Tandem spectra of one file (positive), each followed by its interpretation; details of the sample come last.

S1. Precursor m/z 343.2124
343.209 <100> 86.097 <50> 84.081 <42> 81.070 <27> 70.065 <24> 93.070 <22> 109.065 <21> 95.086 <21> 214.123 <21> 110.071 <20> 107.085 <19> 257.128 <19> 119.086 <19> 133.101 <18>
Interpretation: By mass alone: 119.086 C9H11+, 107.085 C8H11+, 95.086 C7H11+, 93.070 C7H9+, 86.097 C5H12N+, 84.081 C5H10N+, 81.070 C6H9+, 70.065 C4H8N+. Often a marker: 86.097 (leucine or isoleucine immonium), 84.081 (lysine or pipecolate immonium), 70.065 (proline immonium); isomers are possible. Tentative formulas, best first: C19H27N4O2+ (100% of fragment height). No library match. It comes off at 2.5 min.

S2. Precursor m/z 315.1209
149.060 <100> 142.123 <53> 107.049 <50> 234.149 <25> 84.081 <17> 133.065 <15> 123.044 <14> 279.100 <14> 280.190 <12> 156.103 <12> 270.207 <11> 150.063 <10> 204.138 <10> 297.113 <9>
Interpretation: Losses from the precursor: 2 H2O to 279.100. By mass alone: 156.103 C8H14NO2+, 84.081 C5H10N+. Often a marker: 84.081 (lysine or pipecolate immonium); isomers are possible. No confident formula. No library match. It comes off at 2.5 min.

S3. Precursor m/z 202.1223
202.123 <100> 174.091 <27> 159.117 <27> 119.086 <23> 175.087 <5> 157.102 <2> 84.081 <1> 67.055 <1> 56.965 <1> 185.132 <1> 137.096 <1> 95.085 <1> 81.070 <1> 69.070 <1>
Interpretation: Best ion formula, uncertain: C13H16NO+. It comes off at 2.5 min.
Peak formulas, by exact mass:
- 202.123: precursor
- 174.091: C11H12NO+
- 159.117: C12H15+
- 157.102: C12H13+
- 137.096: C9H13O+
- 119.086: C9H11+
- 95.085: C7H11+
- 84.081: C5H10N+
- 81.070: C6H9+
- 69.070: C5H9+
- 67.055: C5H7+

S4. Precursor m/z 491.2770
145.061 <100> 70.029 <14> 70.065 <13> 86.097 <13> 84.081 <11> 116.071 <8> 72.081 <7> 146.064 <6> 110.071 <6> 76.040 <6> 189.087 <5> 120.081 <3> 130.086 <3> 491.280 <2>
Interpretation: By mass alone: 145.061 C5H9N2O3+, 116.071 C5H10NO2+, 86.097 C5H12N+, 84.081 C5H10N+, 76.040 C2H6NO2+, 72.081 C4H10N+, 70.065 C4H8N+, 70.029 C3H4NO+. No confident formula. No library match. It comes off at 2.5 min.

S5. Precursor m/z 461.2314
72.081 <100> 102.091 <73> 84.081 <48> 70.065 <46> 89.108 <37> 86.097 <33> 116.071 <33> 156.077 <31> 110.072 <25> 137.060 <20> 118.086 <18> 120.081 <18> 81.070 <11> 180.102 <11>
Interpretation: By mass alone: 120.081 C8H10N+, 118.086 C5H12NO2+, 116.071 C5H10NO2+, 89.108 C4H13N2+, 86.097 C5H12N+, 84.081 C5H10N+, 81.070 C6H9+, 72.081 C4H10N+, 70.065 C4H8N+. Often a marker: 120.081 (phenylalanine immonium), 86.097 (leucine or isoleucine immonium), 84.081 (lysine or pipecolate immonium); isomers are possible. No confident formula. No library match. It comes off at 2.5 min.

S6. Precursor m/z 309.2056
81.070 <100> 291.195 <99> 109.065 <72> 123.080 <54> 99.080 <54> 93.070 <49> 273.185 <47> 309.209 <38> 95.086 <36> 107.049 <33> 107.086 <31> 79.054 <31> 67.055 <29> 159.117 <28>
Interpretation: Losses from the precursor: H2O to 291.195, 2 H2O to 273.185. By mass alone: 159.117 C12H15+, 107.086 C8H11+, 95.086 C7H11+, 93.070 C7H9+, 81.070 C6H9+, 79.054 C6H7+, 67.055 C5H7+. No confident formula. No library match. It comes off at 2.5 min.

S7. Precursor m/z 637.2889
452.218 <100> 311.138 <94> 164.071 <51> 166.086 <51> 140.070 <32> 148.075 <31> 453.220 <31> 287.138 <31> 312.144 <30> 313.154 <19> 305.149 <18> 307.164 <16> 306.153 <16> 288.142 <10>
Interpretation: Best ion formula, uncertain: C33H41N4O9+. It comes off at 2.5 min.
Peak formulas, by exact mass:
- 452.218: C25H30N3O5+
- 313.154: C18H21N2O3+
- 311.138: C18H19N2O3+
- 307.164: C16H23N2O4+
- 305.149: C16H21N2O4+
- 287.138: C16H19N2O3+
- 166.086: C9H12NO2+
- 164.071: C9H10NO2+
- 148.075: C9H10NO+
- 140.070: C7H10NO2+

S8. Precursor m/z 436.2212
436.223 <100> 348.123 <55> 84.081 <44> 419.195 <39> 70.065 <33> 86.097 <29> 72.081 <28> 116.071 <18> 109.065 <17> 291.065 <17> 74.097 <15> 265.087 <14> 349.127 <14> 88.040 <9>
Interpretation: Best ion formula, uncertain: C25H30N3O4+. It comes off at 2.5 min.
Peak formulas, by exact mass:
- 436.223: precursor
- 419.195: C25H27N2O4+
- 348.123: C21H18NO4+
- 291.065: C18H11O4+
- 265.087: C17H13O3+
- 116.071: C5H10NO2+
- 109.065: C7H9O+
- 88.040: C3H6NO2+
- 86.097: C5H12N+
- 84.081: C5H10N+
- 74.097: C4H12N+
- 72.081: C4H10N+
- 70.065: C4H8N+
Structure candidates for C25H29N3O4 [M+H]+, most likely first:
- 11% Cadabicine, O=C1C=Cc2ccc(O)c(c2)Oc2ccc(cc2)C=CC(=O)NCCCNCCCCN1
- 89% none of these

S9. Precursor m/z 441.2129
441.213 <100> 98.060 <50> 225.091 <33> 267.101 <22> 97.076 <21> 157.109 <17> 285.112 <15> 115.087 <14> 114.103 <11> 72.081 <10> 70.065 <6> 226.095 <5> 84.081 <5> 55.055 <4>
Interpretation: C23H29N4O5+; most likely C23H28N4O5 as [M+H]+. No structure assigned. It comes off at 2.6 min.
Peak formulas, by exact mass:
- 441.213: precursor
- 285.112: C17H17O4+
- 267.101: C17H15O3+
- 225.091: C15H13O2+
- 157.109: C6H13N4O+
- 115.087: C5H11N2O+
- 114.103: C5H12N3+
- 98.060: C5H8NO+
- 97.076: C5H9N2+
- 84.081: C5H10N+
- 72.081: C4H10N+
- 70.065: C4H8N+
- 55.055: C4H7+
Structure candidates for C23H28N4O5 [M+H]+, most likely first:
- 13% N=C(N)NCCCCNC(=O)C1c2cc(CCC(=O)O)ccc2OC1c1ccc(O)cc1 (in silico)
- 3% N=C(N)NCCCCNC(=O)C1C(c2ccc(O)cc2)C(C(=O)O)C1c1ccc(O)cc1 (in silico)
- 84% none of these

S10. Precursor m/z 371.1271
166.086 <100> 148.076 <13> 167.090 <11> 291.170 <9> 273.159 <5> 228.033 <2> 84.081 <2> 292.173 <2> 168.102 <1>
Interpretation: Tentative formulas, best first: C16H23N2O6S+ (95% of fragment height). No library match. It comes off at 2.6 min.

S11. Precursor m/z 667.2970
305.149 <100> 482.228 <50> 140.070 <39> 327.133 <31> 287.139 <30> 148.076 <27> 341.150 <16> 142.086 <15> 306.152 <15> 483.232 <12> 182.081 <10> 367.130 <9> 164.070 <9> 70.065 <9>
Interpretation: C34H43N4O10+; most likely C34H42N4O10 as [M+H]+. No structure assigned. It comes off at 2.6 min.
Peak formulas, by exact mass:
- 482.228: C26H32N3O6+
- 367.130: C20H19N2O5+
- 341.150: C19H21N2O4+
- 327.133: C18H19N2O4+
- 305.149: C16H21N2O4+
- 287.139: C16H19N2O3+
- 182.081: C9H12NO3+
- 164.070: C9H10NO2+
- 148.076: C9H10NO+
- 142.086: C7H12NO2+
- 140.070: C7H10NO2+
- 70.065: C4H8N+
Structure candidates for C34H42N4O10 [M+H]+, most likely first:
- 7% COC(=O)C1C(=O)c2c([nH]c(CC3NC(=O)C(C)=C3CCO)c2C)C1c1[nH]c(CC2NC(=O)C(C(O)CO)=C2C)c(C)c1CCC(=O)O (in silico)
- 3% Cc1c(C=O)[nH]c(Cc2[nH]c3c(c2C)C(=O)C(C(=O)O)C3c2[nH]c(CC3NC(=O)C(C(O)CO)C3C)c(C)c2CCC(=O)O)c1CCO (in silico)
- 90% none of these

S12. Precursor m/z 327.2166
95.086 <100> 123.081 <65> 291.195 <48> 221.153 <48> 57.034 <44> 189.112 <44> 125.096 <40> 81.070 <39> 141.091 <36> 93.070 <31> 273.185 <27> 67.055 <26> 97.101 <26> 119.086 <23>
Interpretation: Losses from the precursor: 2 H2O to 291.195, 3 H2O to 273.185. By mass alone: 119.086 C9H11+, 97.101 C7H13+, 95.086 C7H11+, 93.070 C7H9+, 81.070 C6H9+, 67.055 C5H7+, 57.034 C3H5O+. No confident formula. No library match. It comes off at 2.6 min.

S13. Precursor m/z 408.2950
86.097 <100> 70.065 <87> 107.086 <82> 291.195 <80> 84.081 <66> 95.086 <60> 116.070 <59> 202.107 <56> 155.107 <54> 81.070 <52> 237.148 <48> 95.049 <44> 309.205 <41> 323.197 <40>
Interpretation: Tentative formulas, best first: C20H42NO7+ (87% of fragment height). Assuming C20H42NO7+: fragments: 309.205 C18H29O4+, 291.195 C18H27O3+, 202.107 C9H16NO4+, 155.107 C9H15O2+, 107.086 C8H11+, 95.086 C7H11+, 95.049 C6H7O+, 81.070 C6H9+. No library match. It comes off at 2.6 min.

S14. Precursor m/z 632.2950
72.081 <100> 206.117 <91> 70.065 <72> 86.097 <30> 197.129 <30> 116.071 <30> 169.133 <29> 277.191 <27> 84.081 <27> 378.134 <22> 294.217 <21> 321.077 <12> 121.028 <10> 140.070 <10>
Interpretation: By mass alone: 116.071 C5H10NO2+, 86.097 C5H12N+, 84.081 C5H10N+, 72.081 C4H10N+, 70.065 C4H8N+. Often a marker: 86.097 (leucine or isoleucine immonium), 84.081 (lysine or pipecolate immonium), 70.065 (proline immonium); isomers are possible. Tentative formulas, best first: C35H42N3O8+ (97% of fragment height). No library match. It comes off at 2.6 min.

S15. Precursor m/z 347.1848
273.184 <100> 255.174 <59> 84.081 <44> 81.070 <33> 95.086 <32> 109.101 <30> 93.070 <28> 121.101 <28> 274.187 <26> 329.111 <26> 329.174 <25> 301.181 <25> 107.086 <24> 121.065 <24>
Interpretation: Losses from the precursor: H2O to 329.174, C2H2O3 to 273.184. By mass alone: 121.065 C8H9O+, 109.101 C8H13+, 107.086 C8H11+, 95.086 C7H11+, 93.070 C7H9+, 84.081 C5H10N+, 81.070 C6H9+. Often a marker: 84.081 (lysine or pipecolate immonium); isomers are possible. No confident formula. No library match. It comes off at 2.6 min.

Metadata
Source: Mus musculus
Acquired on: Q Exactive
Study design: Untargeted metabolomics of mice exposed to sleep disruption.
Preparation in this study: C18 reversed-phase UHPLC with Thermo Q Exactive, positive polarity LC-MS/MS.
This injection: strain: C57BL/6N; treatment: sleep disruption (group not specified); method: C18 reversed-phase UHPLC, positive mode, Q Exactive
Study: ONR MouseStudy
